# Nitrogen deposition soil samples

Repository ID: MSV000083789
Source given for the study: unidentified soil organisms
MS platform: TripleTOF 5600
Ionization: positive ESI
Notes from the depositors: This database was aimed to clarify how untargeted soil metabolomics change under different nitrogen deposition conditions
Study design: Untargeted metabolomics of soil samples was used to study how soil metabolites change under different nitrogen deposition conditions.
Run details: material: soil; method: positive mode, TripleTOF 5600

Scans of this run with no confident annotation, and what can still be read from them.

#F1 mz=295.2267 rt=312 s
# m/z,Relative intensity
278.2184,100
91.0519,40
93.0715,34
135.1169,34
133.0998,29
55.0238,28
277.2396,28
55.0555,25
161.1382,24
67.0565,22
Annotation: The ion is C18H31O3+. A better scan would help confirm this. Some main peaks are unassigned, so the spectrum may be mixed.

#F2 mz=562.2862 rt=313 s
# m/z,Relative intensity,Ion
545.2583,100,C26H41O12+ (loss of NH3)
173.0799,32,C8H13O4+
345.1516,19,
155.0705,12,C8H11O3+
562.2851,6,precursor
201.1123,4,C10H17O4+
Annotation: Best ion formula, uncertain: C26H44NO12+.

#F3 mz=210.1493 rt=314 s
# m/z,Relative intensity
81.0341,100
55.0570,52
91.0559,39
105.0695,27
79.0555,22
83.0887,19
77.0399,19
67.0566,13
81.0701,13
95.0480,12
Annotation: The ion is C12H20NO2+. A better scan would help confirm this.

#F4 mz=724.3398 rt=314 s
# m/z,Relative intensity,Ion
724.3412,100,precursor
155.0692,51,
345.1541,37,C16H25O8+
259.1148,27,
707.3134,26,C32H51O17+ (loss of NH3)
431.1901,26,C20H31O10+
621.2537,22,C31H41O13+ (loss of CH13NO4)
241.1071,20,C12H17O5+
689.3362,20,
69.0347,19,C4H5O+
Annotation: C32H54NO17+; most likely C32H50O17 as [M+NH4]+. No structure assigned. Likely class: Carboxylic acids and derivatives.
Structure candidates for C32H50O17 [M+NH4]+, most likely first: CC(O)CC(=O)OC(C)CC(=O)OC(C)CC(=O)OC(C)CC(=O)OC(C)CC(=O)OC(C)CC(=O)OC(C)CC(=O)OC(C)CC(=O)O (in silico) 18% | none of these 82%

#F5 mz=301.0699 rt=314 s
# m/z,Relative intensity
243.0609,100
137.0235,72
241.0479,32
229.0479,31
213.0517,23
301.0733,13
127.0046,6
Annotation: Best ion formula, uncertain: C16H13O6+. A better scan would help confirm this.

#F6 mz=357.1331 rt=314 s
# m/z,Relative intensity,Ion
301.0696,100,C16H13O6+ (loss of C4H8)
243.0652,91,C14H11O4+ (loss of C6H10O2)
161.0233,34,C9H5O3+ (loss of C11H16O3)
247.0980,29,C14H15O4+ (loss of C6H6O2)
241.0510,28,C14H9O4+ (loss of C6H12O2)
191.0324,24,
255.0639,21,C15H11O4+ (loss of C5H10O2)
227.0726,14,
213.0569,13,
269.0403,13,
Annotation: C20H21O6+; most likely C20H20O6 as [M+H]+. No structure assigned. A better scan would help confirm this.
Structure candidates for C20H20O6 [M+H]+, most likely first: Licofuranone, COc1c(CC=C(C)C)c(O)cc(O)c1C1Oc2cc(O)ccc2C1=O 10% | none of these 90%

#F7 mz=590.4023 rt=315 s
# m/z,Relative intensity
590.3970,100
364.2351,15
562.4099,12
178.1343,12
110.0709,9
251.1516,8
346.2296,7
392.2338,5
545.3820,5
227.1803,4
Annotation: Neutral losses: CO to 562.4099, CH3NO to 545.3820. Small ions: 110.0709 C5H8N3+. Commonly read as 110.0709 (histidine immonium), though other structures fit. No formula scored well. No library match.

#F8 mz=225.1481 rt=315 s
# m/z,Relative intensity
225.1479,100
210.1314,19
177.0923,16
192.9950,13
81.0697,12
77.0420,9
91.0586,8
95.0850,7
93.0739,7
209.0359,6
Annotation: The ion is C13H21O3+. A better scan would help confirm this.

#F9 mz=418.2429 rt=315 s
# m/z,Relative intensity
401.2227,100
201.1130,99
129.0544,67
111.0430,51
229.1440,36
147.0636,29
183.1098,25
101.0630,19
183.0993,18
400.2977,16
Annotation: Best ion formula, uncertain: C20H36NO8+. A better scan would help confirm this.

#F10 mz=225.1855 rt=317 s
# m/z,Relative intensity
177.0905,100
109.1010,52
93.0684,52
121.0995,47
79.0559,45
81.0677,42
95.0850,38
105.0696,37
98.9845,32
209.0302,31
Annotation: The ion is C14H25O2+.

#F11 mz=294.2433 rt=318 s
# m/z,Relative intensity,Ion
277.2119,100,
81.0703,86,C6H9+
93.0704,62,C7H9+
79.0554,62,C6H7+
105.0703,60,C8H9+ (loss of C10H23NO2)
107.0860,59,C8H11+ (loss of C10H21NO2)
125.0980,58,
119.0849,56,C9H11+ (loss of C9H21NO2)
133.0988,52,
95.0868,50,
Annotation: The ion is C18H32NO2+.

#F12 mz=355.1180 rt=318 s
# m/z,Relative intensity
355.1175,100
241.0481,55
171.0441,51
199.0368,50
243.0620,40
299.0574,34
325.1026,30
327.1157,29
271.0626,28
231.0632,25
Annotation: C20H19O6+; most likely C20H18O6 as [M+H]+. No structure assigned.

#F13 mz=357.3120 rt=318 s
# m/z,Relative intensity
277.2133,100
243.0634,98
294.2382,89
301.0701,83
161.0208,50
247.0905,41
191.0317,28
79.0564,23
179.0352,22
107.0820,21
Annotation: No formula scored well. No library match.

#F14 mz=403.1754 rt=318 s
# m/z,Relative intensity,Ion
119.0482,100,C8H7O+
265.1031,18,
91.0543,13,C7H7+
283.1102,12,
69.0318,8,
153.0512,8,
129.0550,7,C6H9O3+
147.0721,7,
287.1236,6,
385.1521,5,
Annotation: Best ion formula, uncertain: C22H27O7+. Another ion of the same compound would help confirm this.

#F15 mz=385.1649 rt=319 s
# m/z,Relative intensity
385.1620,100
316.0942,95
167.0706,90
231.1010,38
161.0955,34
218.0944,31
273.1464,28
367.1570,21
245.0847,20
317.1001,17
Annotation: No formula scored well. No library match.

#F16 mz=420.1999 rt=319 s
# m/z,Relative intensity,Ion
119.0488,100,C8H7O+
283.1164,43,C14H19O6+ (loss of C8H11NO)
265.1083,27,C14H17O5+ (loss of C8H13NO2)
91.0553,7,C7H7+
195.0635,6,
287.0909,5,C16H15O5+ (loss of C6H15NO2)
129.0589,5,
209.1151,5,
191.0311,5,
Annotation: C22H30NO7+; most likely C22H26O7 as [M+NH4]+. No structure assigned.

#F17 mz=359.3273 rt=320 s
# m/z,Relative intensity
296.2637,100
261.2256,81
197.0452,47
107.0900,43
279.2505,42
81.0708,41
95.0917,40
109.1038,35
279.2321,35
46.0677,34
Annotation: Small ions: 81.0708 C6H9+. No formula scored well. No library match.

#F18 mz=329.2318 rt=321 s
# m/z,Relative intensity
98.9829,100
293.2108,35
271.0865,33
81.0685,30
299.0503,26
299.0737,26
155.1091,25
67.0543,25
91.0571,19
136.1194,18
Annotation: Best ion formula, uncertain: C18H33O5+. Another ion of the same compound would help confirm this. Some main peaks are unassigned, so the spectrum may be mixed.

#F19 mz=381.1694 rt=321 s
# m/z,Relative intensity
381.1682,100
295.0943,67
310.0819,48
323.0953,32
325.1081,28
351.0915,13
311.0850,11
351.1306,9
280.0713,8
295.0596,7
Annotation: Neutral losses: C4H8 to 325.1081. No formula scored well. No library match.

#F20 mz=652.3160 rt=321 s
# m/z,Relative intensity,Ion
155.0705,100,C8H11O3+
69.0349,67,
345.1549,59,C16H25O8+
377.1816,45,C17H29O9+
241.1055,44,
259.1195,39,C12H19O6+
273.1335,33,C13H21O6+
549.2612,27,
635.3055,27,
549.2400,25,C24H39NO13+•
Annotation: Best ion formula, uncertain: C29H50NO15+. Likely class: Carboxylic acids and derivatives. A better scan would help confirm this.

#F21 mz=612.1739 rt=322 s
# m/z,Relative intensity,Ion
334.2336,100,
385.0888,99,
577.1299,83,
193.0472,76,
357.0650,71,C11H17O13+
356.0745,71,C15H16O10+•
355.0629,58,
237.0795,45,C15H11NO2+•
149.0254,39,
281.0481,27,
Annotation: Best ion formula, uncertain: C30H30NO13+. A better scan would help confirm this.

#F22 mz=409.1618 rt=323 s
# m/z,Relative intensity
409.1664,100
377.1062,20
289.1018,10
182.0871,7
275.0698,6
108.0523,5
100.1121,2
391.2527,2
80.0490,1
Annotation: Small ions: 100.1121 C6H14N+, 80.0490 C5H6N+. No formula scored well. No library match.

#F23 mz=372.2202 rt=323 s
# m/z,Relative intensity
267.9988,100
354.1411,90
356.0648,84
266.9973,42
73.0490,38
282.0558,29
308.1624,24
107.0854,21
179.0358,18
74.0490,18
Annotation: Small ions: 107.0854 C8H11+. No formula scored well. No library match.

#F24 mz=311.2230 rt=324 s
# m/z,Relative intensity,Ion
293.2106,100,C18H29O3+ (loss of H2O)
137.0954,28,C9H13O+ (loss of C9H18O3)
99.0781,26,
141.0904,26,C8H13O2+ (loss of C10H18O2)
95.0841,25,
276.2000,22,
93.0690,21,C7H9+
91.0518,17,
159.1111,16,
81.0676,16,
Annotation: C18H31O4+; most likely C18H30O4 as [M+H]+. No structure assigned.

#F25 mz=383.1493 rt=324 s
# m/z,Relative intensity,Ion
327.0864,100,C18H15O6+ (loss of C4H8)
137.0594,79,C8H9O2+
191.0322,30,
107.0494,21,C7H7O+
383.1512,19,precursor
259.0944,9,
79.0536,5,C6H7+
151.0391,4,C8H7O3+
175.0400,4,C10H7O3+
77.0387,4,C6H5+
Annotation: C22H23O6+; most likely C22H22O6 as [M+H]+. No structure assigned.

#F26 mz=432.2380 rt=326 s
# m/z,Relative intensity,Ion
105.0702,100,C8H9+
387.1806,41,C22H27O6+ (loss of C2H7N)
121.0650,35,C8H9O+
267.1233,14,C14H19O5+ (loss of C10H15NO)
46.0680,13,
147.0636,9,
93.0706,7,C7H9+
129.0544,6,C6H9O3+
Annotation: Best ion formula, uncertain: C24H34NO6+.

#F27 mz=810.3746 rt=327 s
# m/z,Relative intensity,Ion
409.1629,100,C24H25O6+
810.3803,58,precursor
425.1374,29,C27H21O5+
155.0719,20,
345.1546,13,C16H25O8+
241.1069,10,C12H17O5+
327.1447,9,C16H23O7+
259.1118,7,C19H15O+
793.3632,7,
793.3269,7,
Annotation: Tentatively CC(O)CC(=O)OC(C)CC(=O)OC(C)CC(=O)OC(C)CC(=O)OC(C)CC(=O)OC(C)CC(=O)OC(C)CC(=O)OC(C)CC(=O)OC(C)CC(=O)O (C36H56O19, [M+NH4]+). A better scan would help confirm this.
Structure candidates for C36H56O19 [M+NH4]+, most likely first: CC(O)CC(=O)OC(C)CC(=O)OC(C)CC(=O)OC(C)CC(=O)OC(C)CC(=O)OC(C)CC(=O)OC(C)CC(=O)OC(C)CC(=O)OC(C)CC(=O)O 70% | none of these 30%

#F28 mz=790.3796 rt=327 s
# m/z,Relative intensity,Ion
387.1794,100,C22H27O6+
105.0702,28,C8H9+
404.2057,27,C22H30NO6+
267.1229,21,C14H19O5+
121.0652,14,C8H9O+
147.0655,5,C6H11O4+
369.1704,5,C22H25O5+
281.1024,5,C14H17O6+
Annotation: C44H56NO12+; most likely C22H26O6 as [2M+NH4]+. No structure assigned. Another ion of the same compound would help confirm this.

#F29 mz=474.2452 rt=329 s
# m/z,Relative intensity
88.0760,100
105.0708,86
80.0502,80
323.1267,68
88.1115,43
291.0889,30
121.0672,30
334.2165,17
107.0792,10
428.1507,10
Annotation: Small ions: 105.0708 C8H9+, 88.1115 C5H14N+, 88.0760 C4H10NO+, 80.0502 C5H6N+. No formula scored well. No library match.

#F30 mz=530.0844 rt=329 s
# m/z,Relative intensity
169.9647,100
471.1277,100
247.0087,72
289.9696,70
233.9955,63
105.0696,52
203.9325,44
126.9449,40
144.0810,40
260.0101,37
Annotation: Small ions: 144.0810 C10H10N+, 105.0696 C8H9+. No formula scored well. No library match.

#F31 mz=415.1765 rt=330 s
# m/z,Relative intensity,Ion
359.1118,100,C19H19O7+ (loss of C4H8)
179.0340,55,C9H7O4+
415.1744,39,precursor
95.0496,22,C6H7O+
334.2030,20,
167.0677,20,
205.0466,19,
177.0552,18,C10H9O3+
137.0594,11,C8H9O2+
331.1133,11,
Annotation: Best ion formula, uncertain: C23H27O7+.

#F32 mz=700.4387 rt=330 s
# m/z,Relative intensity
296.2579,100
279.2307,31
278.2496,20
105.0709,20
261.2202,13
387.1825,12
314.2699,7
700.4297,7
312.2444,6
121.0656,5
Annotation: Small ions: 121.0656 C8H9O+, 105.0709 C8H9+. Candidate ion formulas, none certain: C38H63NNaO9+, score 0.10. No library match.

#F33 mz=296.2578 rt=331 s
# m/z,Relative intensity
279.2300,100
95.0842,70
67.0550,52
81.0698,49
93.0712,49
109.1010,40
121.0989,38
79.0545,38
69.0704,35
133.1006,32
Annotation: The ion is C18H34NO2+. A better scan would help confirm this.

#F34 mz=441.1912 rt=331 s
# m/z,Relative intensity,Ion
215.0691,100,
307.0965,98,C19H15O4+ (loss of C6H14O3)
137.0599,93,C8H9O2+
321.1140,79,C20H17O4+ (loss of C5H12O3)
339.1207,43,
289.0857,38,
441.1961,34,precursor
279.0989,28,
263.0713,27,C17H11O3+ (loss of C8H18O4)
357.1356,25,C20H21O6+ (loss of C5H8O)
Annotation: C25H29O7+; most likely C25H28O7 as [M+H]+. No structure assigned. A better scan would help confirm this.
Structure candidates for C25H28O7 [M+H]+, most likely first: COc1cc(C2Oc3c(OC)cc(C=CC=O)cc3C2COC(=O)CC(C)C)ccc1O 34% | none of these 66%
